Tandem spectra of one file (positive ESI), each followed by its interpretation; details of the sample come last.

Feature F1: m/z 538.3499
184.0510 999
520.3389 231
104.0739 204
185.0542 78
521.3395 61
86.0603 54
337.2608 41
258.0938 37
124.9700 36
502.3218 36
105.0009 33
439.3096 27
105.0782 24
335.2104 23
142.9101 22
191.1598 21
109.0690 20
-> Neutral losses: H2O to 520.3389. Small ions: 86.0603 C4H8NO+. Formula: undetermined. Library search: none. Retention 264 s.

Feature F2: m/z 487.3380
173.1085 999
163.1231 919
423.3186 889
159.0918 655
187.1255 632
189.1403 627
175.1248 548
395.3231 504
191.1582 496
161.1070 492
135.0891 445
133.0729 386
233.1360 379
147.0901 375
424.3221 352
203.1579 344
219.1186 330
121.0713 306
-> Small ions: 163.1231 C10H15N2+, 161.1070 C10H13N2+, 159.0918 C10H11N2+. Often a marker: 159.0918 (tryptophan immonium); isomers are possible. Formula: undetermined. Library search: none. Retention 266 s.

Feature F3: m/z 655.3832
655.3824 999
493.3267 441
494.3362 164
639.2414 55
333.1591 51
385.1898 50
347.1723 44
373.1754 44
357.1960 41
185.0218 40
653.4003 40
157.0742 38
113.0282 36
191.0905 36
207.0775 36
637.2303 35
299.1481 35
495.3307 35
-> Best ion formula, uncertain: C36H56NaO9+. Retention 261 s.

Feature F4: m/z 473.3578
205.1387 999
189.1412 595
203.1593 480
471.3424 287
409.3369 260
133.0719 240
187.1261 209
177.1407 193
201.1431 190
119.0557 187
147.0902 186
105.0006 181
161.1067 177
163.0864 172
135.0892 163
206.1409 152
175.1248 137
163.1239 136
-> Formula: undetermined. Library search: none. Retention 259 s.

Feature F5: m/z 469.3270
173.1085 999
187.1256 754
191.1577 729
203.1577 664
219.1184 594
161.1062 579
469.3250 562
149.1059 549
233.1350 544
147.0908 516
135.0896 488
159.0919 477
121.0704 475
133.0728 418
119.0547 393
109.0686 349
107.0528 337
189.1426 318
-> Small ions: 159.0919 C10H11N2+. Often a marker: 159.0919 (tryptophan immonium); isomers are possible. Formula: undetermined. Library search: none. Retention 270 s.

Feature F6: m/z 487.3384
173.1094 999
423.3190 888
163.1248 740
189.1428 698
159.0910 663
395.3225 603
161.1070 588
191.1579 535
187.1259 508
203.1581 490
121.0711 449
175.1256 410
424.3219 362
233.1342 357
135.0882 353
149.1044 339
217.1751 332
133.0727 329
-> Small ions: 161.1070 C10H13N2+. Formula: undetermined. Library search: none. Retention 267 s.

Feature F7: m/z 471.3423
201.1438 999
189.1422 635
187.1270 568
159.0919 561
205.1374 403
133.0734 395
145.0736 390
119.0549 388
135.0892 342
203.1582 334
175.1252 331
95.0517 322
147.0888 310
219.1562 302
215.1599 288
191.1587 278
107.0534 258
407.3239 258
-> Small ions: 159.0919 C10H11N2+. Often a marker: 159.0919 (tryptophan immonium); isomers are possible. Formula: undetermined. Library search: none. Retention 280 s.

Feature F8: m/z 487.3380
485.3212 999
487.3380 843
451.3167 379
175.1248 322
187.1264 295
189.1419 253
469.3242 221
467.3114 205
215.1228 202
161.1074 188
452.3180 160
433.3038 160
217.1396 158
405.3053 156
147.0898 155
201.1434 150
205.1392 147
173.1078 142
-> Neutral losses: 2 H2O to 451.3167. Small ions: 173.1078 C11H13N2+, 161.1074 C10H13N2+. Formula: undetermined. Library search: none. Retention 278 s.

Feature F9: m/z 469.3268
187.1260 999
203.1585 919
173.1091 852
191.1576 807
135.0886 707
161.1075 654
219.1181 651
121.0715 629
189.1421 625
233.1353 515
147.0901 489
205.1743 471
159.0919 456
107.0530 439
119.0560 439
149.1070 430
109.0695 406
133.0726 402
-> Small ions: 161.1075 C10H13N2+, 159.0919 C10H11N2+, 149.1070 C9H13N2+. Often a marker: 159.0919 (tryptophan immonium); isomers are possible. Formula: undetermined. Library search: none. Retention 268 s.

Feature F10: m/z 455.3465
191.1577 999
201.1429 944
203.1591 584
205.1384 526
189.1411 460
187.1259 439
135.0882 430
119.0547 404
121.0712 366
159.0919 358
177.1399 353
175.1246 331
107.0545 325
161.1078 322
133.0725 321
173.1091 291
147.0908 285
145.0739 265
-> Small ions: 161.1078 C10H13N2+, 159.0919 C10H11N2+. Often a marker: 159.0919 (tryptophan immonium); isomers are possible. Formula: undetermined. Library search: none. Retention 277 s.

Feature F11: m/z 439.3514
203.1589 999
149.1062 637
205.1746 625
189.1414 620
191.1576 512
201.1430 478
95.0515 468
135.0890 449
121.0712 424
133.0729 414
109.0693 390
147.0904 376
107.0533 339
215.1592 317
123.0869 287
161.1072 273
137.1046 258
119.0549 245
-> Small ions: 161.1072 C10H13N2+. Formula: undetermined. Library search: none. Retention 285 s.

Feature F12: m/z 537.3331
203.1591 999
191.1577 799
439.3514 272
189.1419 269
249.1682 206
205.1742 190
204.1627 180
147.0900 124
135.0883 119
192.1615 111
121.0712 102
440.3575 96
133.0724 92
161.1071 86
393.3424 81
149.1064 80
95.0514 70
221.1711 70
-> Small ions: 161.1071 C10H13N2+. Formula: undetermined. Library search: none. Retention 284 s.

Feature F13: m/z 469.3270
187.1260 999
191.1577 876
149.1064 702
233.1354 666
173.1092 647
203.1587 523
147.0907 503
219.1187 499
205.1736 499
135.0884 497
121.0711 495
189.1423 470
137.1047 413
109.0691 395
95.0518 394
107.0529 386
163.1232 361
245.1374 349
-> Small ions: 163.1232 C10H15N2+. Formula: undetermined. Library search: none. Retention 267 s.

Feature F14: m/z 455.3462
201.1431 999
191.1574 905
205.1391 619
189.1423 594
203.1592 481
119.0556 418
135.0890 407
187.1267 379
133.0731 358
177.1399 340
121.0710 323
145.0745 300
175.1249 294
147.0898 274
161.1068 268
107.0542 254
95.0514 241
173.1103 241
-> Small ions: 161.1068 C10H13N2+. Formula: undetermined. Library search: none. Retention 275 s.

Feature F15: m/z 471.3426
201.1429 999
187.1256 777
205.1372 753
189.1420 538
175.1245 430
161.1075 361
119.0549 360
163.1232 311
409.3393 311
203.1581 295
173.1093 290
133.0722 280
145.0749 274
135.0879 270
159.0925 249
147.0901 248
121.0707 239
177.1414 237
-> Small ions: 163.1232 C10H15N2+, 161.1075 C10H13N2+. Formula: undetermined. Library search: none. Retention 277 s.

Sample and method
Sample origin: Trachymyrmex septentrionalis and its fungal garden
Instrument: impact HD
Study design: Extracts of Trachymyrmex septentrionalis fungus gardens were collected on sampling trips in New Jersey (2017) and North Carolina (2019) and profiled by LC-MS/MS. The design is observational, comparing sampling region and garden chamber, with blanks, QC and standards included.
Extract: dichloromethane:methanol 2:1
Material: fungus garden
Chamber: bottom
Latitude and longitude as deposited: 34.92 N, 79.35 W
Dataset: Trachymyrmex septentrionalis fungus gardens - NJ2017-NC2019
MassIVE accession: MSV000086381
